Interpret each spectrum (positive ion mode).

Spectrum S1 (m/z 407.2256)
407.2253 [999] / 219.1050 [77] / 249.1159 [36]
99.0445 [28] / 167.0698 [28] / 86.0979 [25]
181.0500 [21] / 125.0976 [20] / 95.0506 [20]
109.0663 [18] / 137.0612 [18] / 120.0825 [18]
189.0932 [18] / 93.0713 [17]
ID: Low-mass fragments fit 99.0445 C5H7O2+. RT 141 s.

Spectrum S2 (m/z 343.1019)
181.0494 [999] C9H9O4+ / 211.0752 [158] C14H11O2+ / 182.0528 [126]
325.0915 [78] C15H17O8+ / 81.0341 [72] C5H5O+ / 140.0467 [66]
225.0908 [57] / 155.0702 [53] C8H11O3+ / 86.0970 [44]
109.0287 [43] C6H5O2+ / 199.0599 [39] / 85.0289 [39]
123.0442 [35] / 185.1648 [31]
ID: [M+H-H2O]+ of C15H20O10; a weak lead is COc1cc(C(=O)OCC2OC(O)C(O)C(O)C2O)cc(OC)c1O or something close to it. Estimated probability 0.52. RT 143 s.
Chance of each structure for C15H20O10 [M+H-H2O]+: COc1cc(C(=O)OCC2OC(O)C(O)C(O)C2O)cc(OC)c1O, p=38%; Benzoic acid + 1O, 2MeO, O-Hex, COc1cc(C(=O)OC2OC(CO)C(O)C(O)C2O)cc(OC)c1O, p=6%; none of these, p=56%

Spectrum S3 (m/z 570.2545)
219.1014 [999] C13H15O3+ / 220.1046 [169] / 189.0909 [116] C12H13O2+
181.0494 [40] / 201.0909 [36] / 159.0804 [20]
174.0674 [18] / 190.0943 [16] / 191.1068 [12]
175.0751 [12] / 221.1062 [10]
ID: [M+NH4]+ of C27H36O12; a weak lead is 5'-Methoxyisolariciresinol 3alpha-O-beta-glucopyranoside, COc1cc2c(cc1O)C(c1cc(OC)c(O)c(OC)c1)C(COC1OC(CO)C(O)C(O)C1O)C(CO)C2 or something close to it. Class: Lignan glycosides. Estimated probability 0.53. RT 143 s.
Chance of each structure for C27H36O12 [M+NH4]+: 5'-Methoxyisolariciresinol 3alpha-O-beta-glucopyranoside, COc1cc2c(cc1O)C(c1cc(OC)c(O)c(OC)c1)C(COC1OC(CO)C(O)C(O)C1O)C(CO)C2, p=18%; Lyoniside, COc1cc(C2c3c(cc(OC)c(O)c3OC)CC(CO)C2COC2OCC(O)C(O)C2O)cc(OC)c1O, p=13%; none of these, p=69%

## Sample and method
Listed for the study as a whole: Homo sapiens, environmental samples
MS platform: Orbitrap (Q-Exactive)
Study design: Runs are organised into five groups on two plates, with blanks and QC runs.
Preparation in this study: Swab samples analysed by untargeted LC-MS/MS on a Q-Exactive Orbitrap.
Run details: material: swab
Repository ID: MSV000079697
